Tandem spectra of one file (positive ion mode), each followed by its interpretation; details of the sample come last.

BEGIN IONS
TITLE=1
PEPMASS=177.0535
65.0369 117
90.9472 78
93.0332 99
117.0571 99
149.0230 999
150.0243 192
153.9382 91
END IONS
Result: Fragment formulas: 149.0230 C8H5O3+, 93.0332 C6H5O+. Ion C10H9O3+, likely [M+H]+ of C10H8O3; structure open. Eluted at 864 s.
Ranked candidates for C10H10O4 [M+H-H2O]+: Monoethyl phthalate, CCOC(=O)c1ccccc1C(=O)O: 0.17; none of these: 0.83

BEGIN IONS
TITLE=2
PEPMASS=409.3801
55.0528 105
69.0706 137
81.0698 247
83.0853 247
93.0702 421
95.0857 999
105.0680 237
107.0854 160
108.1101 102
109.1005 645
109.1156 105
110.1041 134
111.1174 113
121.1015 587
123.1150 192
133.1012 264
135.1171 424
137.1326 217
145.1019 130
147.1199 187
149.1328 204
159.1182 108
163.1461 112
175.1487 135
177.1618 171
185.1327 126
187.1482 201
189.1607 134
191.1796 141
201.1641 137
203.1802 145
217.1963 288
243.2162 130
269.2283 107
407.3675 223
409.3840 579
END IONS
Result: The ion is C30H49+. This scan alone may not settle the call. Eluted at 1533 s.

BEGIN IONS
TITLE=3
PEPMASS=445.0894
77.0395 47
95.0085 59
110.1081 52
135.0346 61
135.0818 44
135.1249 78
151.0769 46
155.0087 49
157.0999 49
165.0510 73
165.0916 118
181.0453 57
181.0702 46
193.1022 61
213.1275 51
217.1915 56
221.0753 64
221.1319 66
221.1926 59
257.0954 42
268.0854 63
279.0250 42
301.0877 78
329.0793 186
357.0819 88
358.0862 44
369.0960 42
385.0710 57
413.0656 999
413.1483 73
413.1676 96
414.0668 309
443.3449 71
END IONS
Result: Tentative composition C23H18NaO8+. This scan alone may not settle the call. Eluted at 1397 s.

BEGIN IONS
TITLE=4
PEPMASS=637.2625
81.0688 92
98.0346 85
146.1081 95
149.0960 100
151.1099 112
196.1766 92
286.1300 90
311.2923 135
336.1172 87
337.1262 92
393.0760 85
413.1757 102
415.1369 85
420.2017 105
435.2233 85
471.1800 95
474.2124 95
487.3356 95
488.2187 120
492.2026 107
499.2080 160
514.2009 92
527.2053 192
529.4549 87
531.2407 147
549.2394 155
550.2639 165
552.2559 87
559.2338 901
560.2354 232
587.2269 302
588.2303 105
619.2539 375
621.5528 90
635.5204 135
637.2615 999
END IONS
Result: Fragment formulas: 619.2539 C36H35N4O6+, 587.2269 C35H31N4O5+, 559.2338 C34H31N4O4+. Ion C36H37N4O7+, likely [M+H]+ of C36H36N4O7; structure open. Likely class: Tetrapyrroles and derivatives. Eluted at 1488 s.

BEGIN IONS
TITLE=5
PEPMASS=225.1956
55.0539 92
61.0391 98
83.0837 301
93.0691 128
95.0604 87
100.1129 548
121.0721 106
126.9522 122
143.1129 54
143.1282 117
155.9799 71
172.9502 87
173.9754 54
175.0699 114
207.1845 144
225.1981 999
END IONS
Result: Mass differences fit H2O to 207.1845. Fragments with one fitting formula: 95.0604 C5H7N2+, 93.0691 C7H9+, 55.0539 C4H7+. Eluted at 827 s.

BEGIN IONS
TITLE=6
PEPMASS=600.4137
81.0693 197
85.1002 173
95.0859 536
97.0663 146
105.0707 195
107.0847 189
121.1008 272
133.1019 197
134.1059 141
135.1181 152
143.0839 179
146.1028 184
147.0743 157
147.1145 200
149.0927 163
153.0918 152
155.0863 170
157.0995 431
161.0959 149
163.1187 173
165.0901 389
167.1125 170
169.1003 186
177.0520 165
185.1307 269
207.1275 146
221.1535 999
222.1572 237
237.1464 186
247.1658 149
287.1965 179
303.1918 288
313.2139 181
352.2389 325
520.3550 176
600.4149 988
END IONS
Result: Fragments with one fitting formula: 121.1008 C9H13+, 95.0859 C7H11+, 81.0693 C6H9+. Eluted at 1495 s.

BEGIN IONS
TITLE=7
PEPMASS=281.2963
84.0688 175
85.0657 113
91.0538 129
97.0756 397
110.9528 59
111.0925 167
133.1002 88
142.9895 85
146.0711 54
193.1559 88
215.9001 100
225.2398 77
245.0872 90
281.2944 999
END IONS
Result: Fragments with one fitting formula: 97.0756 C5H9N2+. Eluted at 959 s.

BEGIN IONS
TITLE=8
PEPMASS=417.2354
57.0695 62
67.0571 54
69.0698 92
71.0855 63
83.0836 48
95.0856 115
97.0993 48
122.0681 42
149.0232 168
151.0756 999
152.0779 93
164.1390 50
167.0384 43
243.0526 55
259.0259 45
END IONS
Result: Fragments with one fitting formula: 151.0756 C9H11O2+, 95.0856 C7H11+, 69.0698 C5H9+. Eluted at 1485 s.

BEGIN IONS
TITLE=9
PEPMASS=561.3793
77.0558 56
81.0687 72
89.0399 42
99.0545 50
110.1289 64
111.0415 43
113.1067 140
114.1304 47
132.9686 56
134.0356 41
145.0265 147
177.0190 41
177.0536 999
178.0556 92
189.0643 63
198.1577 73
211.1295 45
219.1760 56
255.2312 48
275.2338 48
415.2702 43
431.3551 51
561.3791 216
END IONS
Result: Tentative composition C33H53O7+. This scan alone may not settle the call. Eluted at 1525 s.
Ranked candidates for C33H52O7 [M+H]+: COc1cc(C=CC(=O)OCC2COC(=O)CCCCCCCCCCCCCCCCCCCO2)ccc1O: 0.33; none of these: 0.67

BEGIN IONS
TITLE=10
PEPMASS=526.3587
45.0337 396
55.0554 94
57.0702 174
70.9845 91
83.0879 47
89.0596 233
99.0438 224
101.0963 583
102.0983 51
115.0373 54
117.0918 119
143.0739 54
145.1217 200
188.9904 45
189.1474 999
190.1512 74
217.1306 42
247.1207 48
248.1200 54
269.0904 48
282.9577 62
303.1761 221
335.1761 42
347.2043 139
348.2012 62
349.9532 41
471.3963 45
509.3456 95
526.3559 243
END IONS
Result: Peaks explained: 189.1474 C10H21O3+, 101.0963 C6H13O+. Ion C25H52NO10+, likely [M+NH4]+ of C25H48O10; structure open. Eluted at 1104 s.
Ranked candidates for C25H48O10 [M+NH4]+: bis[2-[2-(2-butoxyethoxy)ethoxy]ethyl] pentanedioate, CCCCOCCOCCOCCOC(=O)CCCC(=O)OCCOCCOCCOCCCC: 0.33; CCCCOCCOCCOCCOC(=O)CCC(CCOCCOCCOCCCC)C(=O)O: 0.03; none of these: 0.64

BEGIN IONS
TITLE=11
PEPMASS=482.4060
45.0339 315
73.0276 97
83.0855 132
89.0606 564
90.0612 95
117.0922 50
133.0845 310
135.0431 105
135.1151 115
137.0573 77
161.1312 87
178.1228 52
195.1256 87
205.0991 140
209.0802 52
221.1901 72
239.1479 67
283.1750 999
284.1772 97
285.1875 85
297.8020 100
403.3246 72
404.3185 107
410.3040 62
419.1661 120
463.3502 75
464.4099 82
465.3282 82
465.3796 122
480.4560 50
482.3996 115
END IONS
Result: Tentative composition C25H56NO7+. This scan alone may not settle the call. Eluted at 1397 s.
Ranked candidates for C25H52O7 [M+NH4]+: CCCCCCCCCCCCCOCCOCCOCCOCCOCCOCCO: 0.07; CCCCCCCCCCCC(C)OCCOCCOCCOCCOCCOCCO (in silico): 0.05; none of these: 0.88

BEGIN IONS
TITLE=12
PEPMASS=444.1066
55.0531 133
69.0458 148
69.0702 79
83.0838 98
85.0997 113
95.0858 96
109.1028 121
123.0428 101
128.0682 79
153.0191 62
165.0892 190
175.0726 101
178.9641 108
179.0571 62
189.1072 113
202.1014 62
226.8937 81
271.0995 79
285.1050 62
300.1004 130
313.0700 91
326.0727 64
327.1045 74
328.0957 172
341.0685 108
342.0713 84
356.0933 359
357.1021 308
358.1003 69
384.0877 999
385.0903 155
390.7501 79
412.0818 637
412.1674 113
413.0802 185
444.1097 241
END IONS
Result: Mass differences fit CH4O to 412.0818, C2H4O2 to 384.0877. Fragments with one fitting formula: 95.0858 C7H11+, 69.0702 C5H9+. Eluted at 1248 s.

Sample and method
Organism or sample type: Nepenthes x ventrata
Mass spectrometer: Bruker Daltonics maXis series
Time: 72 h
Treatment: untreated (no prey)
Material: leaf blade
Extract: polar (methanol buffer)
Method: concentrated injection, positive mode
Title: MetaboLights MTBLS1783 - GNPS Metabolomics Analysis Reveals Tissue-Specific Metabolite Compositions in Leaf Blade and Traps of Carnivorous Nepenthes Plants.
